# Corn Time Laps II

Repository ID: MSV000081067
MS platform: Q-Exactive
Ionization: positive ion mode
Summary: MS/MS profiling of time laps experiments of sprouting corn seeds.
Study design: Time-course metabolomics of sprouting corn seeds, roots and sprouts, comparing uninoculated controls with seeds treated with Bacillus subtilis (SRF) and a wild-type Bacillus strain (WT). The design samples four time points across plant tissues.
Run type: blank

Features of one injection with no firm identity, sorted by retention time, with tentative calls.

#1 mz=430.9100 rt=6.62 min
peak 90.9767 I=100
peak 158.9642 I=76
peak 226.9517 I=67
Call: Reads as inorganic or metal-containing ion. (p = 0.80)

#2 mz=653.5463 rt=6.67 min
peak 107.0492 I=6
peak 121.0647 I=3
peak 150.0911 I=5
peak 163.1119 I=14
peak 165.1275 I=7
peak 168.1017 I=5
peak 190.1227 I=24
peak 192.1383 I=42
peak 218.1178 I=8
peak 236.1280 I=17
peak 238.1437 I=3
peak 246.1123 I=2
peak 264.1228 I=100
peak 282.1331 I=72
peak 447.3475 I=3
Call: Candidate ion formulas, none certain: C38H73N2O6+ 0.52. Assuming C38H73N2O6+: peaks explained: 282.1331 C14H20NO5+, 264.1228 C14H18NO4+, 236.1280 C13H18NO3+, 218.1178 C13H16NO2+, 192.1383 C12H18NO+, 190.1227 C12H16NO+, 168.1017 C9H14NO2+, 165.1275 C11H17O+, 163.1119 C11H15O+, 150.0911 C9H12NO+, 107.0492 C7H7O+. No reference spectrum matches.

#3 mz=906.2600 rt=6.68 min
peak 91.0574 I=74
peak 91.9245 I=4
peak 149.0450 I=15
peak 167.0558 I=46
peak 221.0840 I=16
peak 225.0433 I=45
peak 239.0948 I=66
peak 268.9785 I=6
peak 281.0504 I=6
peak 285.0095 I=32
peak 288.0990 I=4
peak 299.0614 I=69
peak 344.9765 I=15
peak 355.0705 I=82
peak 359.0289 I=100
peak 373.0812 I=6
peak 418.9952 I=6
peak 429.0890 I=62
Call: Reads as siloxane background ion. (p = 0.95)

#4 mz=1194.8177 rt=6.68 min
peak 83.0493 I=8 <C5H7O+>
peak 107.0492 I=19 <C7H7O+ hydroxybenzyl>
peak 149.0598 I=10 <C9H9O2+>
peak 163.1118 I=36 <C11H15O+>
peak 203.1432 I=5 <C14H19O+>
peak 205.1224 I=11 <C13H17O2+>
peak 219.1746 I=100 <C15H23O+ from *Cc1cc(C(C)(C)C)c(O)c(C(C)(C)C)c1>
peak 415.1750 I=9 <C23H27O7+>
peak 471.2379 I=4
peak 563.2278 I=63
peak 619.2906 I=30
peak 675.3531 I=27 <C40H51O9+>
peak 729.2911 I=21 <C41H45O12+>
peak 731.4157 I=27 <C44H59O9+>
peak 785.3536 I=7 <C45H53O12+>
peak 787.4788 I=7 <C48H67O9+>
peak 843.5431 I=4
peak 899.6031 I=4
Call: Likely Antioxidant 1010, CC(C)(C)c1cc(CCC(=O)OCC(COC(=O)CCc2cc(C(C)(C)C)c(O)c(C(C)(C)C)c2)(COC(=O)CCc2cc(C(C)(C)C)c(O)c(C(C)(C)C)c2)COC(=O)CCc2cc(C(C)(C)C)c(O)c(C(C)(C)C)c2)cc(C(C)(C)C)c1O (C73H108O12, [M+NH4]+). (p = 0.85).
Ranked candidates for C73H108O12 [M+NH4]+: Antioxidant 1010, CC(C)(C)c1cc(CCC(=O)OCC(COC(=O)CCc2cc(C(C)(C)C)c(O)c(C(C)(C)C)c2)(COC(=O)CCc2cc(C(C)(C)C)c(O)c(C(C)(C)C)c2)COC(=O)CCc2cc(C(C)(C)C)c(O)c(C(C)(C)C)c2)cc(C(C)(C)C)c1O 0.85; none of these 0.15

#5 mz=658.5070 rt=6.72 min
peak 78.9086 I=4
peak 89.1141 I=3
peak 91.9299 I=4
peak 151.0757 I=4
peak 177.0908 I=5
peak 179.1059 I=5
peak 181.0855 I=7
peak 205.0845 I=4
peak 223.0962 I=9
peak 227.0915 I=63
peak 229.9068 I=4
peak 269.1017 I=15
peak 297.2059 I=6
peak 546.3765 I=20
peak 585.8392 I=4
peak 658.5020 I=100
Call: Candidate ion formulas, none certain: C40H68NO6+ 0.14. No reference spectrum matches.

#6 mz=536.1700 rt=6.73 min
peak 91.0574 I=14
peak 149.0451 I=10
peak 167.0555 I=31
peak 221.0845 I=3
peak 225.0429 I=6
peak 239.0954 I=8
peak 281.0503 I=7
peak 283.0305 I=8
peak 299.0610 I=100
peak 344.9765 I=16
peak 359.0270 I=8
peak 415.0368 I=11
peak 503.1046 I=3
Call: Reads as siloxane background ion. (p = 0.95)

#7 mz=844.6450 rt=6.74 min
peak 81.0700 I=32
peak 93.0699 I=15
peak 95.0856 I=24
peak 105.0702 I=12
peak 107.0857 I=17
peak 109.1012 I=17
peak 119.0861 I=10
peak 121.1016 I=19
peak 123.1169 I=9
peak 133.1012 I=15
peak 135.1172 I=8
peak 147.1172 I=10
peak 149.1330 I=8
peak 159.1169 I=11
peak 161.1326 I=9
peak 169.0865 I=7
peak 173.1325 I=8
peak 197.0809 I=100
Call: By mass alone: 173.1325 C13H17+, 169.0865 C9H13O3+, 161.1326 C12H17+, 159.1169 C12H15+, 149.1330 C11H17+, 147.1172 C11H15+, 135.1172 C10H15+, 133.1012 C10H13+, 123.1169 C9H15+, 121.1016 C9H13+, 119.0861 C9H11+, 109.1012 C8H13+, 107.0857 C8H11+, 105.0702 C8H9+, 95.0856 C7H11+, 93.0699 C7H9+, 81.0700 C6H9+. Formula: undetermined. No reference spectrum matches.

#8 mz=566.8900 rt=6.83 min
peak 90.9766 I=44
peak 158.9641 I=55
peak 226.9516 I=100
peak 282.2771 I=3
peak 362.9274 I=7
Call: Reads as inorganic or metal-containing ion. (p = 0.80)

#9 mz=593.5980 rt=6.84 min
peak 309.3258 I=28 <C20H41N2+>
peak 310.3098 I=100 <C20H40NO+>
peak 327.3358 I=19 <C20H43N2O+>
peak 593.5953 I=3 <precursor>
Call: Likely CCCCCCCCCCCCCCCCCC(=O)NCCNC(=O)CCCCCCCCCCCCCCCCC or a close isomer (C38H76N2O2, [M+H]+). Likely class: Fatty Acyls. (p = 0.75).
Ranked candidates for C38H76N2O2 [M+H]+: CCCCCCCCCCCCCCCCCC(=O)NCCNC(=O)CCCCCCCCCCCCCCCCC 0.75; none of these 0.25

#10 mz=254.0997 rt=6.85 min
peak 86.0603 I=3
peak 87.0442 I=52 <C4H7O2+ (C6H10NNaO3 lost)>
peak 101.0599 I=2
peak 172.0969 I=100 <C8H14NO3+ (C2H3NaO2 lost)>
peak 186.1127 I=3
peak 194.0787 I=6 <C8H13NNaO3+ (C2H4O2 lost)>
peak 254.0996 I=14 <precursor>
Call: Tentatively 2-[acetyl(2-acetyloxyethyl)amino]ethyl acetate, CC(=O)OCCN(CCOC(C)=O)C(C)=O (C10H17NO5, [M+Na]+). (p = 0.65).
Ranked candidates for C10H17NO5 [M+Na]+: 2-[acetyl(2-acetyloxyethyl)amino]ethyl acetate, CC(=O)OCCN(CCOC(C)=O)C(C)=O 0.65; none of these 0.35

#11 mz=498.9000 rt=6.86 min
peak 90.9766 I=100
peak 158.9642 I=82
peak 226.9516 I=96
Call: Reads as salt cluster ion (C7H3O10F6Na6+). (p = 0.96)

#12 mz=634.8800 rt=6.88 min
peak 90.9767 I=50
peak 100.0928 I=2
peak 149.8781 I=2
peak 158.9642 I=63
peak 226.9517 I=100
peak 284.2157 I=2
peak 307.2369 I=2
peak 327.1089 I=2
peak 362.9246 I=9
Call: Reads as inorganic or metal-containing ion. (p = 0.80)

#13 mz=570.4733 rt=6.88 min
peak 109.0649 I=33 <C7H9O+>
peak 133.0856 I=3
peak 153.0543 I=4
peak 162.9976 I=2
peak 181.0496 I=100 <C9H9O4+>
peak 199.0602 I=38 <C9H11O5+>
peak 249.1559 I=3
peak 270.3315 I=3
peak 332.7355 I=2
peak 437.7504 I=3
Call: Likely formula C33H60O6 ([M+NH4]+, ion C33H64NO6+). (p = 0.90).
Ranked candidates for C33H60O6 [M+NH4]+: tris(2-ethylhexyl) cyclohexane-1,2,4-tricarboxylate, CCCCC(CC)COC(=O)C1CCC(C(=O)OCC(CC)CCCC)C(C(=O)OCC(CC)CCCC)C1 0.19; tris(2-ethylhexyl) cyclohexane-1,2,3-tricarboxylate, CCCCC(CC)COC(=O)C1CCCC(C(=O)OCC(CC)CCCC)C1C(=O)OCC(CC)CCCC 0.05; tris(2-ethylhexyl) cyclohexane-1,3,5-tricarboxylate, CCCCC(CC)COC(=O)C1CC(C(=O)OCC(CC)CCCC)CC(C(=O)OCC(CC)CCCC)C1 0.05; tris(6-methylheptyl) cyclohexane-1,2,4-tricarboxylate, CC(C)CCCCCOC(=O)C1CCC(C(=O)OCCCCCC(C)C)C(C(=O)OCCCCCC(C)C)C1 0.04; trioctyl cyclohexane-1,2,4-tricarboxylate, CCCCCCCCOC(=O)C1CCC(C(=O)OCCCCCCCC)C(C(=O)OCCCCCCCC)C1 0.04; none of these 0.63

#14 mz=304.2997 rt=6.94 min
peak 80.0497 I=11 <C5H6N+>
peak 91.0543 I=21 <C7H7+>
peak 142.0338 I=2
peak 208.1820 I=2
peak 212.2373 I=11 <C14H30N+ (C7H8 lost)>
peak 226.0149 I=2
peak 304.2990 I=100 <precursor>
Call: [M]+ of C21H38N; a weak lead is Benzododecinium, CCCCCCCCCCCC[N+](C)(C)Cc1ccccc1 or something close to it. (p = 0.67).
Ranked candidates for C21H38N [M]+: Benzododecinium, CCCCCCCCCCCC[N+](C)(C)Cc1ccccc1 0.67; Cetylpyridinium, CCCCCCCCCCCCCCCC[n+]1ccccc1 0.06; none of these 0.27

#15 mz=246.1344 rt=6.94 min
peak 85.0649 I=4 <C5H9O+ (C6H11NO4 lost)>
peak 87.0442 I=100 <C4H7O2+ (C7H13NO3 lost)>
peak 101.0597 I=63 <C5H9O2+ (C6H11NO3 lost)>
peak 128.8251 I=3
peak 130.0863 I=6 <C6H12NO2+ (C5H8O3 lost)>
peak 172.0971 I=43 <C8H14NO3+ (C3H6O2 lost)>
peak 186.1124 I=34 <C9H16NO3+ (C2H4O2 lost)>
Call: Likely formula C11H19NO5 ([M+H]+, ion C11H20NO5+). Likely class: Carboxylic acids and derivatives. (p = 0.90).
Ranked candidates for C11H19NO5 [M+H]+: CCC(=O)OCCN(CCOC(C)=O)C(C)=O (in silico) 0.14; CCC(=O)N(CCOC(C)=O)CCOC(C)=O (in silico) 0.05; none of these 0.81

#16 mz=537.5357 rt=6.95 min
peak 281.2947 I=29 <C18H37N2+>
peak 282.2787 I=100 <C18H36NO+>
peak 299.3051 I=21 <C18H39N2O+>
peak 537.5356 I=7 <precursor>
Call: Likely N-[2-(hexadecanoylamino)ethyl]hexadecanamide, CCCCCCCCCCCCCCCC(=O)NCCNC(=O)CCCCCCCCCCCCCCC or a close isomer (C34H68N2O2, [M+H]+). Likely class: Fatty Acyls. (p = 0.73).
Ranked candidates for C34H68N2O2 [M+H]+: N-[2-(hexadecanoylamino)ethyl]hexadecanamide, CCCCCCCCCCCCCCCC(=O)NCCNC(=O)CCCCCCCCCCCCCCC 0.73; 2-hexyl-N-[2-(2-hexyldecanoylamino)ethyl]decanamide, CCCCCCCCC(CCCCCC)C(=O)NCCNC(=O)C(CCCCCC)CCCCCCCC 0.04; none of these 0.23

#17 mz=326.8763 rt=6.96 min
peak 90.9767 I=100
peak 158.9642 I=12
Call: Reads as salt cluster ion (C2H4O4Cl2F3Na3K+). (p = 0.96)

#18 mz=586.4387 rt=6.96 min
peak 250.0629 I=4 <C12H13NO3P+>
peak 282.1606 I=3
peak 306.1249 I=17 <C16H21NO3P+>
peak 362.1882 I=26 <C20H29NO3P+>
peak 418.2505 I=48 <C24H37NO3P+ (C12H24 lost)>
peak 474.3133 I=100 <C28H45NO3P+ (C8H16 lost)>
peak 530.3757 I=49 <C32H53NO3P+ (C4H8 lost)>
peak 586.4382 I=17 <precursor>
Call: Likely formula C36H60NO3P ([M+H]+, ion C36H61NO3P+). Likely class: Benzene and substituted derivatives. (p = 0.82).
Ranked candidates for C36H60NO3P [M+H]+: CCCCN(CCCC)P(=O)(Oc1ccc(C(C)(C)C)cc1C(C)(C)C)Oc1ccc(C(C)(C)C)cc1C(C)(C)C (in silico) 0.11; CC(C)(C)c1cc(C(C)(C)C)c(OP(N)(=O)Oc2c(C(C)(C)C)cc(C(C)(C)C)cc2C(C)(C)C)c(C(C)(C)C)c1 (in silico) 0.03; none of these 0.86

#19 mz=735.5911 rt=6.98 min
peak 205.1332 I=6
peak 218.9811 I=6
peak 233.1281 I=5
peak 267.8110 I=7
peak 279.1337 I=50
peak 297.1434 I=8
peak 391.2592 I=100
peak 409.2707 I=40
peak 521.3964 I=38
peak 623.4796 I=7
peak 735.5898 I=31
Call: Candidate ion formulas, none certain: C43H79N2O7+ 0.20. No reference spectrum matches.

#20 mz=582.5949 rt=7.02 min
peak 281.2658 I=3
peak 281.2947 I=35 <C18H37N2+>
peak 282.2788 I=100 <C18H36NO+>
peak 299.3054 I=26 <C18H39N2O+>
peak 462.0482 I=2
peak 537.5367 I=23 <C34H69N2O2+ (C2H7N lost)>
Call: [M+NH4]+ of C36H72N2O2; a weak lead is N-[2-(hexadecanoylamino)ethyl]octadecanamide, CCCCCCCCCCCCCCCCCC(=O)NCCNC(=O)CCCCCCCCCCCCCCC or something close to it. (p = 0.65).
Ranked candidates for C36H72N2O2 [M+NH4]+: N-[2-(hexadecanoylamino)ethyl]octadecanamide, CCCCCCCCCCCCCCCCCC(=O)NCCNC(=O)CCCCCCCCCCCCCCC 0.65; none of these 0.35

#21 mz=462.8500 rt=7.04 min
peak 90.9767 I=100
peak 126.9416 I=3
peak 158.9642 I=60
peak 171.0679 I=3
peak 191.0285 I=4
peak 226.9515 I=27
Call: Reads as salt cluster ion (C4H8O10Cl2Na6K+). (p = 0.87)

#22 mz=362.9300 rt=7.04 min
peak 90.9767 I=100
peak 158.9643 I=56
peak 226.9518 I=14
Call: Reads as salt cluster ion (C2H9O10SNa6+). (p = 0.97)

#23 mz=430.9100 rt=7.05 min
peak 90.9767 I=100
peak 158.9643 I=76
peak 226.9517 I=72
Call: Reads as inorganic or metal-containing ion. (p = 0.80)

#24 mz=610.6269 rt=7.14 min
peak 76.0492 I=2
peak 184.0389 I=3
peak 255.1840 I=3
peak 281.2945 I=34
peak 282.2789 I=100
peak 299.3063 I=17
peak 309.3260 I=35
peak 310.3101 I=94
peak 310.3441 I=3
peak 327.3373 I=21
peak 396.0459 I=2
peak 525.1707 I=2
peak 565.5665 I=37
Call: Candidate ion formulas, none certain: C38H80N3O2+ 0.17. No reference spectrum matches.

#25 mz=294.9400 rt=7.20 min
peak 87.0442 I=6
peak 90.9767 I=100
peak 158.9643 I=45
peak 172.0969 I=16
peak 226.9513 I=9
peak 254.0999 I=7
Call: Reads as inorganic or metal-containing ion. (p = 0.80)
